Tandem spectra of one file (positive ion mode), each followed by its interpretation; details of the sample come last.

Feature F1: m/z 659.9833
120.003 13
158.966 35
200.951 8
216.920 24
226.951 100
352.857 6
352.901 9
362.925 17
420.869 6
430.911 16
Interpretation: Reads as inorganic or metal-containing ion. A better scan would help confirm this. Retention 14 s.

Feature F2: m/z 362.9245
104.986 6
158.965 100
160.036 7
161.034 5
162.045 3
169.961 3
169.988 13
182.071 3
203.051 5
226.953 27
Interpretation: Reads as inorganic or metal-containing ion. A better scan would help confirm this. Retention 15 s.

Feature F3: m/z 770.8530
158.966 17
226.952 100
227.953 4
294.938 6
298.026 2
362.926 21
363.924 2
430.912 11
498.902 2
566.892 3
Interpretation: Probably not a sample metabolite as such: salt cluster ion, C11H7O18F6Na10+. A better scan would help confirm this. Retention 20 s.

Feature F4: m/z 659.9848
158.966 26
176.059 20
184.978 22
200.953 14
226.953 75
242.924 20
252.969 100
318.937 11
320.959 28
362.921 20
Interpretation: Reads as inorganic or metal-containing ion. A better scan would help confirm this. Retention 22 s.

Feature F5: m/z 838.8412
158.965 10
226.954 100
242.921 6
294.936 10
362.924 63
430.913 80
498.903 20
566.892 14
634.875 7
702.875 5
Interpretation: Probably not a sample metabolite as such: salt cluster ion, C12H8O20F6Na11+. Retention 23 s.

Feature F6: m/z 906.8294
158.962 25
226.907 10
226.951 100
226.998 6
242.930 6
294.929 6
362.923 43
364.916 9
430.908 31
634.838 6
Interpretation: Probably not a sample metabolite as such: salt cluster ion, C13H13O26Na14+. A better scan would help confirm this. Retention 26 s.

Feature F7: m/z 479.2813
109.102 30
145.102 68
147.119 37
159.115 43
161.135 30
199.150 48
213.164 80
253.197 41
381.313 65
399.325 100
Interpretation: C27H43O5S+; most likely C27H46O7S as [M+H-2H2O]+. No structure assigned. Class: Steroids and steroid derivatives. Retention 242 s.
Peak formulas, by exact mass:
109.102 = C8H13+
145.102 = C11H13+
147.119 = C8H19S+
161.135 = C9H21S+
199.150 = C12H23S+
213.164 = C16H21+
381.313 = C27H41O+
399.325 = C27H43O2+

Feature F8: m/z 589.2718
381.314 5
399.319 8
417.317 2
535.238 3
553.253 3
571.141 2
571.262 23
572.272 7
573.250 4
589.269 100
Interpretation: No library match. Formula: undetermined. Precursor loses H2O to 571.262, 2 H2O to 553.253, 3 H2O to 535.238. Retention 246 s.

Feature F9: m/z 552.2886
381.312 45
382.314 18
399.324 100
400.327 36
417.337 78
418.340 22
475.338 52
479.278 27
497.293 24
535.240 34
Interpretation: Tentative composition C27H44NaO10+. What was isolated is the M+1 isotope of that ion. Retention 247 s.

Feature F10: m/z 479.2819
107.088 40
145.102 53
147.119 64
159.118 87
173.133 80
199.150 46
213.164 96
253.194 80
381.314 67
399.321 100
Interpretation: C27H43O5S+; most likely C27H46O7S as [M+H-2H2O]+. No structure assigned. Class: Steroids and steroid derivatives. Retention 249 s.
Peak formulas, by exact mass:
145.102 = C11H13+
147.119 = C8H19S+
159.118 = C12H15+
173.133 = C13H17+
213.164 = C16H21+
253.194 = C19H25+
381.314 = C27H41O+
399.321 = C27H43O2+

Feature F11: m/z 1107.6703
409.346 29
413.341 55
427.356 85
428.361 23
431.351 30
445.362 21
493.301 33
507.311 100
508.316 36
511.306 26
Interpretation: Tentative composition C52H105N2O18P2+. Another ion of the same compound would help confirm this. Retention 268 s.

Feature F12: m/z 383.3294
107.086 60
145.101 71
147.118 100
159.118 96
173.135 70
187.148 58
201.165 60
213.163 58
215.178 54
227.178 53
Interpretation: Ion formula C27H43O+; adduct and structure open. Class: Steroids and steroid derivatives. Retention 277 s.
Peak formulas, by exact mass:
107.086 = C8H11+
145.101 = C11H13+
159.118 = C12H15+
187.148 = C14H19+
201.165 = C15H21+
213.163 = C16H21+
215.178 = C16H23+
227.178 = C17H23+

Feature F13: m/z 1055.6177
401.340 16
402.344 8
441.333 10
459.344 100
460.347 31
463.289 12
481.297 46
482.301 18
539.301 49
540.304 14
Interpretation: Tentative composition C54H96NaO14S2+. Retention 277 s.

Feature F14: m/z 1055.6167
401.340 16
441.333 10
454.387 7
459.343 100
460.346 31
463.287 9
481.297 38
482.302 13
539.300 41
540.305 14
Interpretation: Tentative composition C54H96NaO14S2+. Retention 278 s.

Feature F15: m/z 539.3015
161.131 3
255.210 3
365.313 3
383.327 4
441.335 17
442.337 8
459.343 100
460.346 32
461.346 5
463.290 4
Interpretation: C27H48NaO7S+; most likely C27H48O7S as [M+Na]+. No structure assigned. Class: Steroids and steroid derivatives. Retention 279 s.
Peak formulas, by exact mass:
441.335 = C27H46NaO3+
459.343 = C27H48NaO4+

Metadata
Source given for the study: animalia
Acquired on: maXis
Preparation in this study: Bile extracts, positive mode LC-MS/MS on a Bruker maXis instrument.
Material: bile
Method: positive mode LC-MS/MS, maXis
Dataset: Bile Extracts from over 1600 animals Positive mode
